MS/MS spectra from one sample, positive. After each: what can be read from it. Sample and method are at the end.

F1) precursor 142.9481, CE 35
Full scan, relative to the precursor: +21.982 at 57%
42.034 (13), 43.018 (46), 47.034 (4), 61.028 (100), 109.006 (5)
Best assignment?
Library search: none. No formula scored well. RT 11.7 min.

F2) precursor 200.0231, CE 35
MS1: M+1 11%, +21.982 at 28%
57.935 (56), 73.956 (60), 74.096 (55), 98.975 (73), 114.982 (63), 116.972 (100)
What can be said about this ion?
Likely inorganic or metal-containing ion. Confidence 0.80. RT 11.7 min.

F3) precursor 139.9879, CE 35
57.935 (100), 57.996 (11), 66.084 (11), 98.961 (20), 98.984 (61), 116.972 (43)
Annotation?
Likely inorganic or metal-containing ion. Confidence 0.80. The spectrum may be mixed. RT 11.7 min.

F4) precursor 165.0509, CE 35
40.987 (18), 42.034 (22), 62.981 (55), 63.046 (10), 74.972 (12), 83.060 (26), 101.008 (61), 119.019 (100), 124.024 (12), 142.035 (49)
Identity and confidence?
Probably not a sample metabolite as such: magnesium adduct ion, MgC6H9N2O2+. Confidence 0.65. The spectrum may be mixed. RT 11.7 min.

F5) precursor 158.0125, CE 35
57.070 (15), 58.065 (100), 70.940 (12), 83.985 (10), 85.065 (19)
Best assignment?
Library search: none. No formula scored well. The spectrum may be mixed. RT 11.8 min.

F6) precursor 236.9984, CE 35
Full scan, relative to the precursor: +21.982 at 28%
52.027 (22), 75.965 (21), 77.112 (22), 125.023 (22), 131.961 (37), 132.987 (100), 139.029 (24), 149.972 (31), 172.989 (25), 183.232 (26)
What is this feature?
Likely inorganic or metal-containing ion. This scan alone may not settle the call. Confidence 0.78. RT 11.8 min.

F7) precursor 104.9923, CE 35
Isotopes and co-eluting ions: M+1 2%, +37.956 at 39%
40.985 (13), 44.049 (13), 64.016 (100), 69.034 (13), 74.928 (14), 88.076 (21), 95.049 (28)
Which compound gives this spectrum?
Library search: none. No formula scored well. RT 11.8 min.

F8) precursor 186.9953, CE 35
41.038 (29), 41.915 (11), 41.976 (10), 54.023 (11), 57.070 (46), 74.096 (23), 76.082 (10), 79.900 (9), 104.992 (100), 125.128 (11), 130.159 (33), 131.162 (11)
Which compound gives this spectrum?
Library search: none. No formula scored well. RT 11.8 min.

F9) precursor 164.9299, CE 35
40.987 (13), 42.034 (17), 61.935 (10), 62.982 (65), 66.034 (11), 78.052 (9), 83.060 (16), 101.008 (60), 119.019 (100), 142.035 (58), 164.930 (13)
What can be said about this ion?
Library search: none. No formula scored well. The spectrum may be mixed. RT 11.8 min.

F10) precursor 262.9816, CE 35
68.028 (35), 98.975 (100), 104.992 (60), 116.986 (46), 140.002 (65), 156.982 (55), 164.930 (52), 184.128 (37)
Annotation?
Likely inorganic or metal-containing ion. Confidence 0.80. RT 11.8 min.

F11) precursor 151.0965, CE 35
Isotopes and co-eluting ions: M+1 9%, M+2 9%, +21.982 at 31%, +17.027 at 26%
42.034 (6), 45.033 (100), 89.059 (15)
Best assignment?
[M+H]+ of C6H14O4; best candidate, uncertain: Triethylene glycol, OCCOCCOCCO. Confidence 0.56. RT 11.8 min.
Annotated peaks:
45.033: C2H5O+ (C4H10O3 lost)
89.059: C4H9O2+ (C2H6O2 lost)
Structure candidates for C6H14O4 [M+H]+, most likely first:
Triethylene glycol, OCCOCCOCCO: 0.56
something else: 0.44

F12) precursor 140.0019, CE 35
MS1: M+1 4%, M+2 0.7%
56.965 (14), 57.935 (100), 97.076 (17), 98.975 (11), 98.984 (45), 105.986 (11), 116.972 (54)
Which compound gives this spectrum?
Likely inorganic or metal-containing ion. Confidence 0.80. RT 11.8 min.

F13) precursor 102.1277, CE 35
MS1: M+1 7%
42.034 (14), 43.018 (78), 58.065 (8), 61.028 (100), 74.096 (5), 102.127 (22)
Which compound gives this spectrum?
The ion is C6H16N+. Some main peaks are unassigned, so the spectrum may be mixed. RT 11.8 min.

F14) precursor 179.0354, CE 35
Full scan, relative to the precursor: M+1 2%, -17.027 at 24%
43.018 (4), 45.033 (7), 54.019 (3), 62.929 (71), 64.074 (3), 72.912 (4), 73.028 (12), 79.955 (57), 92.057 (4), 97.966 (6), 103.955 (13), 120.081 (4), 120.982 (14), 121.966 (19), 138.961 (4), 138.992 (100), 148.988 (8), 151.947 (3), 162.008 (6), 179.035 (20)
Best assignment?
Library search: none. No formula scored well. Small ions: 73.028 C3H5O2+, 45.033 C2H5O+. RT 11.8 min.

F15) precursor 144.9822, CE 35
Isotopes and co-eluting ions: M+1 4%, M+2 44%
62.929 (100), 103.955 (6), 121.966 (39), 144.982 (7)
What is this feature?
Likely inorganic or metal-containing ion. Confidence 0.80. RT 11.8 min.

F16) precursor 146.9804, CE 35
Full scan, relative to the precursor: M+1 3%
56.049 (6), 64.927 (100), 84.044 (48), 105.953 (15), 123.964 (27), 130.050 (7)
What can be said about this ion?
Likely inorganic or metal-containing ion. This scan alone may not settle the call. Confidence 0.78. RT 11.8 min.

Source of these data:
Sample origin: Homo sapiens
Mass spectrometer: Thermo Orbitrap Fusion Lumos Tribrid
Run details: treatment: rapamycin (mTOR inhibitor); method: HILIC positive mode; material: CAR-T cells; health: leukemia, short-term responder to CD19 CAR T therapy; outcome: Short term responders
Study: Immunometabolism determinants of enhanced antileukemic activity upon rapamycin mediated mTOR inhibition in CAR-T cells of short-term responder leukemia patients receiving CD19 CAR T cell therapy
